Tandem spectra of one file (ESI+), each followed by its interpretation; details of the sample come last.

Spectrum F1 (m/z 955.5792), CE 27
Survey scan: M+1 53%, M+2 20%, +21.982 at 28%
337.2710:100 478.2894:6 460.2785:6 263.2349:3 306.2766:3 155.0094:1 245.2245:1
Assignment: Ion formula probably C46H89N2O14P2+. Class: Glycerophospholipids. (p = 0.66). Eluted at 2.7 min.
Peak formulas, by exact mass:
- 337.2710 = C21H37O3+
- 460.2785 = C23H43NO6P+
- 478.2894 = C23H45NO7P+

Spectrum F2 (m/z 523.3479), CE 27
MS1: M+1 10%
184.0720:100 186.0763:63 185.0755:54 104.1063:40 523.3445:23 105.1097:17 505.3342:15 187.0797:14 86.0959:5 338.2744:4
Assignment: Precursor loses H2O to 505.3342. By mass alone: 104.1063 C5H14NO+, 86.0959 C5H12N+. Eluted at 2.6 min.

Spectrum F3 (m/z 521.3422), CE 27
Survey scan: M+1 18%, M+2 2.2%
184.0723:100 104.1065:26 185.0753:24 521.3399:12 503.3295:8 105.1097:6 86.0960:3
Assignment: Probably LPC 18:2, C26H50NO7P, as [M+H]+. What was isolated is the M+1 isotope of that ion. (p = 0.72). Eluted at 2.6 min.

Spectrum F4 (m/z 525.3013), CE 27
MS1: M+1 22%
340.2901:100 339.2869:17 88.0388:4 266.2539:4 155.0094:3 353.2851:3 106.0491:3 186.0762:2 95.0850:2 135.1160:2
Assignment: Composition C24H47NO9P+; not identified further. What was isolated is the M+1 isotope of that ion. Eluted at 2.6 min.

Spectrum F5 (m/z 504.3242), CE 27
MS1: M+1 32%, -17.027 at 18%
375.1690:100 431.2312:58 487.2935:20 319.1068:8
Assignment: Ion formula probably C29H47NO4P+. (p = 0.59). Eluted at 2.6 min.
Structure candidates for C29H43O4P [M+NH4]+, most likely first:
- CC(C)(C)c1cc2c(c(C(C)(C)C)c1)OP(=O)(O)Oc1c(cc(C(C)(C)C)cc1C(C)(C)C)C2, p=47%
- not listed, p=53%
Peak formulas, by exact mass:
- 319.1068 = C17H20O4P+
- 375.1690 = C21H28O4P+
- 431.2312 = C25H36O4P+ loss of C4H11N
- 487.2935 = C29H44O4P+ loss of NH3

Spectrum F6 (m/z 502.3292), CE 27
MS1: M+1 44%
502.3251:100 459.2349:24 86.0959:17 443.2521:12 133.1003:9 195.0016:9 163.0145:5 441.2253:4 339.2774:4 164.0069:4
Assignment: Ion formula probably C26H49NO6P+. Eluted at 2.6 min.

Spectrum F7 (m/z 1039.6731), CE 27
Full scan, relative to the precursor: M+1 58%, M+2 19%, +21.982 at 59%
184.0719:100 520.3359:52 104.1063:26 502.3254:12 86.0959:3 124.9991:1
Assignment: Ion formula probably C52H101N2O14P2+. Class: Glycerophospholipids. (p = 0.84). Eluted at 2.6 min.
Peak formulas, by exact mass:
- 104.1063 = C5H14NO+
- 184.0719 = C5H15NO4P+
- 502.3254 = C26H49NO6P+

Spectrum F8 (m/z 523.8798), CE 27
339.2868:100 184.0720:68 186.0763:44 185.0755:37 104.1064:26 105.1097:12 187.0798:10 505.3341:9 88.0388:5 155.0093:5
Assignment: By mass alone: 104.1064 C5H14NO+, 88.0388 C3H6NO2+. The spectrum may be mixed. Eluted at 2.6 min.

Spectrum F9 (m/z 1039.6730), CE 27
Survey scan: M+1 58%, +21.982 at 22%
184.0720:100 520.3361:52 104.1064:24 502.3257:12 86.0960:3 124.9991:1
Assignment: Ion formula probably C52H101N2O14P2+. Class: Glycerophospholipids. (p = 0.84). Eluted at 2.5 min.
Peak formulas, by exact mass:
- 104.1064 = C5H14NO+
- 184.0720 = C5H15NO4P+
- 502.3257 = C26H49NO6P+

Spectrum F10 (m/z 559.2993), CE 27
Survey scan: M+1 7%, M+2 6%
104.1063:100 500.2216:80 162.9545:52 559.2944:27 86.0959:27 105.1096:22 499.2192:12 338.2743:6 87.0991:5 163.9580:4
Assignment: Probably LPC 18:2, C26H50NO7P, as [M+K]+. What was isolated is the M+1 isotope of that ion. (p = 0.75). Eluted at 2.7 min.

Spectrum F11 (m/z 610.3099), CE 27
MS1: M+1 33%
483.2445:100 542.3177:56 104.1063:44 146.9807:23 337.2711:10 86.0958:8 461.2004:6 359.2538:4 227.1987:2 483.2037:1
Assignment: By mass alone: 104.1063 C5H14NO+, 86.0958 C5H12N+. Eluted at 2.6 min.

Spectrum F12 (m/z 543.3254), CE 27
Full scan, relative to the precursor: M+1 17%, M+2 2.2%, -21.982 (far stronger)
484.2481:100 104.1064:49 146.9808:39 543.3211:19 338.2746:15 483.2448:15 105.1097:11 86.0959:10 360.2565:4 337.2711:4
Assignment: Composition C26H50NNaO7P+; not identified further. What was isolated is the M+1 isotope of that ion. Eluted at 2.6 min.

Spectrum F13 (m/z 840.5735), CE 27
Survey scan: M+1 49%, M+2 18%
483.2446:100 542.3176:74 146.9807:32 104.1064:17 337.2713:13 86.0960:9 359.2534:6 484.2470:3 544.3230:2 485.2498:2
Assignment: By mass alone: 104.1064 C5H14NO+, 86.0960 C5H12N+. Eluted at 2.6 min.

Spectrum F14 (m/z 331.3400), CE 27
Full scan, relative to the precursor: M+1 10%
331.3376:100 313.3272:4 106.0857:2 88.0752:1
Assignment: Composition C20H44NO2+; not identified further. What was isolated is the M+1 isotope of that ion. Eluted at 2.6 min.

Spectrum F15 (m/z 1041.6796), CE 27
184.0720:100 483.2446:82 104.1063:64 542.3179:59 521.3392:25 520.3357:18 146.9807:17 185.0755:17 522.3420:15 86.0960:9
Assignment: Ion formula probably C52H101N2O14P2+. What was isolated is the M+2 isotope of that ion. (p = 0.79) The spectrum may be mixed. Eluted at 2.6 min.

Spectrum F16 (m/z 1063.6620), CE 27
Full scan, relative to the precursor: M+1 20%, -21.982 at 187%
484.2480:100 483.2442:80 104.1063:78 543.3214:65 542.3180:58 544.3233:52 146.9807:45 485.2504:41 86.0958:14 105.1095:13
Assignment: Ion formula probably C52H100N2NaO14P2+. What was isolated is the M+2 isotope of that ion. (p = 0.84). Eluted at 2.7 min.

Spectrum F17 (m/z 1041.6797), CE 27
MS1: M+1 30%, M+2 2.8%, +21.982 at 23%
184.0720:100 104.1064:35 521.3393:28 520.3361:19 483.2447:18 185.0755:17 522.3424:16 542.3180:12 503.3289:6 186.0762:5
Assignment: Ion formula probably C52H101N2O14P2+. What was isolated is the M+2 isotope of that ion. (p = 0.78). Eluted at 2.5 min.

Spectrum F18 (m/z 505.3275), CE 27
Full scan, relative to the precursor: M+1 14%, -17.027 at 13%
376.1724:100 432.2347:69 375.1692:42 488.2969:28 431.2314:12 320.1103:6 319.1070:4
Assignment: Ion formula probably C29H47NO4P+. What was isolated is the M+1 isotope of that ion. Eluted at 2.6 min.

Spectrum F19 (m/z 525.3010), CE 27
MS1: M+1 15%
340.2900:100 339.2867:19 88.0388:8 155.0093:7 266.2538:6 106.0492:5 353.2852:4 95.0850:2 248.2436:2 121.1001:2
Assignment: Composition C24H47NO9P+; not identified further. What was isolated is the M+1 isotope of that ion. Eluted at 2.7 min.

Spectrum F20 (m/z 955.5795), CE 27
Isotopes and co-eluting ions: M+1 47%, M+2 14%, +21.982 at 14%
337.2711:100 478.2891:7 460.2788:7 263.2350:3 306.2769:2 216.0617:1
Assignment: Ion formula probably C46H89N2O14P2+. Class: Glycerophospholipids. (p = 0.66). Eluted at 2.5 min.
Peak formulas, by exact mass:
- 337.2711 = C21H37O3+
- 460.2788 = C23H43NO6P+
- 478.2891 = C23H45NO7P+

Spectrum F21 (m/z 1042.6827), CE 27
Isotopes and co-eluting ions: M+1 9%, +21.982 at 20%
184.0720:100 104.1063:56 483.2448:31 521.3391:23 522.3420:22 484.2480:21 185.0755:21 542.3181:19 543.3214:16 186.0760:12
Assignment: By mass alone: 104.1063 C5H14NO+. Eluted at 2.5 min.

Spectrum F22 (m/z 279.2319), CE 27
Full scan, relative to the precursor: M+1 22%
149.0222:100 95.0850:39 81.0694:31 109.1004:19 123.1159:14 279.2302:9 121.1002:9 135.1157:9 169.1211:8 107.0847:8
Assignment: Composition C18H31O2+; not identified further. Class: Fatty Acyls. Possibly formed in the source. (p = 1.00). Eluted at 2.7 min.
Peak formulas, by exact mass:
- 81.0694 = C6H9+
- 95.0850 = C7H11+
- 107.0847 = C8H11+
- 109.1004 = C8H13+
- 121.1002 = C9H13+
- 123.1159 = C9H15+
- 135.1157 = C10H15+
- 169.1211 = C10H17O2+
- 279.2302 = C18H31O2+ precursor

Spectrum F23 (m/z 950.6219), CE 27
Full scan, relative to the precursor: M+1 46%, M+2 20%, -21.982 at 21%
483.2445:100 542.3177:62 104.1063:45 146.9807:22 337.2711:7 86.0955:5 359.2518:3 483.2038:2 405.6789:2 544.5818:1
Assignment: By mass alone: 104.1063 C5H14NO+, 86.0955 C5H12N+. Eluted at 2.6 min.

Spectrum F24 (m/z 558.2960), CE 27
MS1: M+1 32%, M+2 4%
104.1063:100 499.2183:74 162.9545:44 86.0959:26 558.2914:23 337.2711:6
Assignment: Probably LPC 18:2, C26H50NO7P, as [M+K]+. (p = 0.80). Eluted at 2.7 min.
Peak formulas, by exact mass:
- 86.0959 = C5H12N+
- 104.1063 = C5H14NO+
- 162.9545 = C2H5KO4P+
- 337.2711 = C21H37O3+
- 499.2183 = C23H41KO7P+ loss of C3H9N
- 558.2914 = C26H50KNO7P+ precursor

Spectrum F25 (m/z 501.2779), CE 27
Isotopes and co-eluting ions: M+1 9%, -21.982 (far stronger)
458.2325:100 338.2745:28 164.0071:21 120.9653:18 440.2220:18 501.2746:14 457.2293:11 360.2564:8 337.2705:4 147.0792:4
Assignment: Composition C23H44NNaO7P+; not identified further. What was isolated is the M+1 isotope of that ion. Eluted at 2.7 min.

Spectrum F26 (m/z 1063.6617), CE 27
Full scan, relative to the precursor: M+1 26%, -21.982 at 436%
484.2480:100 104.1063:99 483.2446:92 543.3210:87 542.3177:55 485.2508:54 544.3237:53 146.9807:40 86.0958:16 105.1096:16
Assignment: Ion formula probably C52H100N2NaO14P2+. What was isolated is the M+2 isotope of that ion. (p = 0.85). Eluted at 2.5 min.

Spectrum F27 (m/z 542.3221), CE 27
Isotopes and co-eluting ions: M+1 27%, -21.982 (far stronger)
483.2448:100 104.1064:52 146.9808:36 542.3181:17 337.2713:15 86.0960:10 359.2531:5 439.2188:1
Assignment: Ion C26H50NNaO7P+, likely [M+Na]+ of C26H50NO7P; structure open. Class: Glycerophospholipids. (p = 0.97). Eluted at 2.6 min.
Peak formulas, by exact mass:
- 86.0960 = C5H12N+
- 104.1064 = C5H14NO+
- 146.9808 = C2H5NaO4P+
- 337.2713 = C21H37O3+
- 359.2531 = C21H36NaO3+
- 483.2448 = C23H41NaO7P+ loss of C3H9N
- 542.3181 = C26H50NNaO7P+ precursor

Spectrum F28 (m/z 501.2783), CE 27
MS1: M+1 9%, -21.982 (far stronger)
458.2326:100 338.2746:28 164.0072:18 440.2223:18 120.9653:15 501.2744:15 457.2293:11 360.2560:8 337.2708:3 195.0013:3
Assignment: Composition C23H44NNaO7P+; not identified further. What was isolated is the M+1 isotope of that ion. Eluted at 2.6 min.

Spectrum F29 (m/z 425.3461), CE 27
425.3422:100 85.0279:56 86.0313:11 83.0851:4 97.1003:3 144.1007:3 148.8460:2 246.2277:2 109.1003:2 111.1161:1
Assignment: Composition C25H46NO4+; not identified further. Class: Fatty Acyls. What was isolated is the M+1 isotope of that ion. (p = 0.96). Eluted at 2.6 min.

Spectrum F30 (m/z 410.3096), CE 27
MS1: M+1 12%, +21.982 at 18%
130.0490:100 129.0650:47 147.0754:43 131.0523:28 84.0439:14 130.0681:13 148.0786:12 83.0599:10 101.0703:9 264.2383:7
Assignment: Ion C23H41N2O4+, likely [M+H]+ of C23H40N2O4; structure open. Class: Carboxylic acids and derivatives. What was isolated is the M+1 isotope of that ion. (p = 0.84). Eluted at 2.6 min.

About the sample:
Sample origin: Helicoverpa armigera
Mass spectrometer: Thermo Fusion Tribrid Orbitrap
Study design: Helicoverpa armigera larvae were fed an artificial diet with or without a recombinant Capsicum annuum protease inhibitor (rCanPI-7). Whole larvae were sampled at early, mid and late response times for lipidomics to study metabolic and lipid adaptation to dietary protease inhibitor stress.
Sample: medium: artificial diet; material: whole larvae; time: late response (48 h); treatment: artificial diet (control); method: positive mode
Study: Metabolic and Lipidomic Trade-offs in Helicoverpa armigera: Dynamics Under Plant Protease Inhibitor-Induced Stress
